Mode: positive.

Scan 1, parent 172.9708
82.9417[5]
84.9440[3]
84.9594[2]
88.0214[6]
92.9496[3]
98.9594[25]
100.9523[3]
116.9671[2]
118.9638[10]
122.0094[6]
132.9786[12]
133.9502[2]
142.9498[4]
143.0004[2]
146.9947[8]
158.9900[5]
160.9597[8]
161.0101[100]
Likely inorganic or metal-containing ion. Estimated probability 0.80. tR 8.2 min.

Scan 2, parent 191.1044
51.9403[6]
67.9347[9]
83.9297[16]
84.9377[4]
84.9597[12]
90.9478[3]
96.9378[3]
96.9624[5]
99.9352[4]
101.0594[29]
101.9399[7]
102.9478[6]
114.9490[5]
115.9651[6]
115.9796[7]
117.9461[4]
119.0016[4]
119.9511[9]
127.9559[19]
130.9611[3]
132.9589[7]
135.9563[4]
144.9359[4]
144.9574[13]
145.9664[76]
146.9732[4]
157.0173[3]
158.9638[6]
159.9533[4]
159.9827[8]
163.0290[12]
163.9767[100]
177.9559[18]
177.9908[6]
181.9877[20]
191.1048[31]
Tentative composition C10H16NaO2+. May be an in-source fragment. Some main peaks are unassigned, so the spectrum may be mixed. tR 8.8 min.

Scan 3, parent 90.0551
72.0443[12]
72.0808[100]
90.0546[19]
Ion formula C3H8NO2+; adduct and structure open. tR 8.9 min.

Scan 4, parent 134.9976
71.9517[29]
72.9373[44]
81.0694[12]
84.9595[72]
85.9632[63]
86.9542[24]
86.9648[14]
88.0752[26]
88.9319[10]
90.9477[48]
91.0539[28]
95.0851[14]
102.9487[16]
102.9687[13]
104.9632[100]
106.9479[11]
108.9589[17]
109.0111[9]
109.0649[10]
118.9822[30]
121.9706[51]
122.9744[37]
Likely inorganic or metal-containing ion. Estimated probability 0.80. tR 8.9 min.

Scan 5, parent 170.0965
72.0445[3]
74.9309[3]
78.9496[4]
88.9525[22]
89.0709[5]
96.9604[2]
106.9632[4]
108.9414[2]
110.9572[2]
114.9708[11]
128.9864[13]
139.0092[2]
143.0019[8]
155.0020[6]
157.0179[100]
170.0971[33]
Tentative composition C12H12N+. Some main peaks are unassigned, so the spectrum may be mixed. tR 8.8 min.

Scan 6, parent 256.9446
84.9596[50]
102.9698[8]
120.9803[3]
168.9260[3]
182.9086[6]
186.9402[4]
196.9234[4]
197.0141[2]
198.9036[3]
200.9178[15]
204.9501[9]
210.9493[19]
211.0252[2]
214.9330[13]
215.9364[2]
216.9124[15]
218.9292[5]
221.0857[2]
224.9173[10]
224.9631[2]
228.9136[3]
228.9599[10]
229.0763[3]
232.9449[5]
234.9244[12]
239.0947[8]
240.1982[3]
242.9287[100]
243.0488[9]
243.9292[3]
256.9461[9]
Likely inorganic or metal-containing ion. Estimated probability 0.80. tR 8.8 min.

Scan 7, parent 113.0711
67.0542[3]
68.0491[2] C4H6N+ (CH3NO lost)
69.0448[31] C3H5N2+ (C2H4O lost)
69.0700[8]
70.0290[3] C3H4NO+ (C2H5N lost)
71.0492[3]
72.0822[2]
79.0540[12]
82.0283[3] C4H4NO+ (CH5N lost)
86.0598[3] C4H8NO+ (HCN lost)
96.0076[2]
96.0812[8]
97.0647[6]
99.0036[3]
113.0713[100] C5H9N2O+ (precursor)
Ion C5H9N2O+, likely [M+H]+ of C5H8N2O; structure open. Estimated probability 0.86. tR 8.9 min.
Candidates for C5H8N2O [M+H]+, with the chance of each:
OCCn1ccnc1: 0.32
morpholine-4-carbonitrile, N#CN1CCOCC1: 0.04
none of these: 0.64

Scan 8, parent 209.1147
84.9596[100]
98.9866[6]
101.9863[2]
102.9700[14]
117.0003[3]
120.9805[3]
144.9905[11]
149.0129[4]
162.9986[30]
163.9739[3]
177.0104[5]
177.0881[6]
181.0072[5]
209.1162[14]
Tentative composition C10H18NaO3+. The call may need more than this one scan. Some main peaks are unassigned, so the spectrum may be mixed. tR 8.2 min.

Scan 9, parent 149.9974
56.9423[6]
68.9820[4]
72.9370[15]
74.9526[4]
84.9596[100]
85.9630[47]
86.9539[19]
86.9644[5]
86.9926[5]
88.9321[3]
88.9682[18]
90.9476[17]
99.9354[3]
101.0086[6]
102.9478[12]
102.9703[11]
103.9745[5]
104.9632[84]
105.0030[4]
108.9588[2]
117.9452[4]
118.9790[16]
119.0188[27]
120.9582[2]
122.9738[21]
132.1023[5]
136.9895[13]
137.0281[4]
Likely inorganic or metal-containing ion. Estimated probability 0.80. tR 8.2 min.

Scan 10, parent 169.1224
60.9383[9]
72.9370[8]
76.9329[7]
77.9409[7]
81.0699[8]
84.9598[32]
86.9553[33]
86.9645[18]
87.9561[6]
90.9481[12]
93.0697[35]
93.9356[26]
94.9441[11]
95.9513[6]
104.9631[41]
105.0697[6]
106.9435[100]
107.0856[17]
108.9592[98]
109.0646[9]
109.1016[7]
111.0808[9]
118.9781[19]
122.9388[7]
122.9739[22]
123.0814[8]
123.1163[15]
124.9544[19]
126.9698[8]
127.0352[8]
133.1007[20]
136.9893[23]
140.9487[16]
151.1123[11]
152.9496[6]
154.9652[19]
Ion C10H17O2+, likely [M+H]+ of C10H16O2; structure open. Some main peaks are unassigned, so the spectrum may be mixed. tR 8.9 min.

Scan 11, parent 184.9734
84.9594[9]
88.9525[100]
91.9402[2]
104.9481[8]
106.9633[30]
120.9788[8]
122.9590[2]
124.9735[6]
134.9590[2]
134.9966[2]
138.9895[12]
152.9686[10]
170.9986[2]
Likely inorganic or metal-containing ion. Estimated probability 0.80. tR 8.2 min.

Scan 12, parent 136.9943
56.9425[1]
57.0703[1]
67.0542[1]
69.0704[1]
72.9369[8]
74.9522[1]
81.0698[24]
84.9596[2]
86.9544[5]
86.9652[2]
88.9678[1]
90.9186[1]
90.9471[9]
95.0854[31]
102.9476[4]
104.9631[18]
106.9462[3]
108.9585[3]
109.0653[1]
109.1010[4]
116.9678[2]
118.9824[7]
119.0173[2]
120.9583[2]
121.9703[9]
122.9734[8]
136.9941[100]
Likely inorganic or metal-containing ion. Estimated probability 0.80. tR 8.8 min.

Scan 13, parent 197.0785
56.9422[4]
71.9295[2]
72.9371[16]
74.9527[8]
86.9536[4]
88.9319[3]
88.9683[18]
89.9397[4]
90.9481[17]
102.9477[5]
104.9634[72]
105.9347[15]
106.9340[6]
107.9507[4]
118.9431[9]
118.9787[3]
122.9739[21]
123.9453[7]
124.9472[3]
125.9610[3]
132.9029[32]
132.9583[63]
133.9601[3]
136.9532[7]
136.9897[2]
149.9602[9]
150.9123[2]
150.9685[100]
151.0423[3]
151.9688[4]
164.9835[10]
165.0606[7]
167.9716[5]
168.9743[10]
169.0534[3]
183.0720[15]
Likely inorganic or metal-containing ion. Estimated probability 0.80. tR 8.9 min.

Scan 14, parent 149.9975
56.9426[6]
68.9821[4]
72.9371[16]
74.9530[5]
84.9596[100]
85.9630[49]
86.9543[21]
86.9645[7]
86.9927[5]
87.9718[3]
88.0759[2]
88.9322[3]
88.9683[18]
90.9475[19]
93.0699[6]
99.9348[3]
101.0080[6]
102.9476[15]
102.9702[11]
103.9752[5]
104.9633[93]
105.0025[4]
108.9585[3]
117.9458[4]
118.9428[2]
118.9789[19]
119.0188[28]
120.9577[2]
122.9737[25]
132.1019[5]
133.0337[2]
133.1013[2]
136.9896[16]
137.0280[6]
Likely inorganic or metal-containing ion. Estimated probability 0.80. tR 8.9 min.

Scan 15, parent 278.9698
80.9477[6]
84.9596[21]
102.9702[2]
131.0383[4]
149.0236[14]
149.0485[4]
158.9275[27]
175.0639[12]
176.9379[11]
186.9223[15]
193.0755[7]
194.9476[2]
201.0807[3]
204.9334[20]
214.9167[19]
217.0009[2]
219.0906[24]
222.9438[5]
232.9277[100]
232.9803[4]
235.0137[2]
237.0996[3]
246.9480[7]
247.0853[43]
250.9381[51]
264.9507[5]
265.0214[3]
Likely inorganic or metal-containing ion. This scan alone may not settle the call. Estimated probability 0.78. tR 8.7 min.

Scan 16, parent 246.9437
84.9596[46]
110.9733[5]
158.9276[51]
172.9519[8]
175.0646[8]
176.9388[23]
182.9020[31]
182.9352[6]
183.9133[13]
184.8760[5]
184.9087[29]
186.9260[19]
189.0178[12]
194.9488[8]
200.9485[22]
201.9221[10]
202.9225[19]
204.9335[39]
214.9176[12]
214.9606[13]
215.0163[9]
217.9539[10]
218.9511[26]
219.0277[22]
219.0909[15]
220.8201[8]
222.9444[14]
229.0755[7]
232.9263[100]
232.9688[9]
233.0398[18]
Likely inorganic or metal-containing ion. Estimated probability 0.80. tR 8.2 min.

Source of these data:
Organism: Mus musculus
Mass spectrometer: Q Exactive HF
Sample: material: pancreatic islets
Title: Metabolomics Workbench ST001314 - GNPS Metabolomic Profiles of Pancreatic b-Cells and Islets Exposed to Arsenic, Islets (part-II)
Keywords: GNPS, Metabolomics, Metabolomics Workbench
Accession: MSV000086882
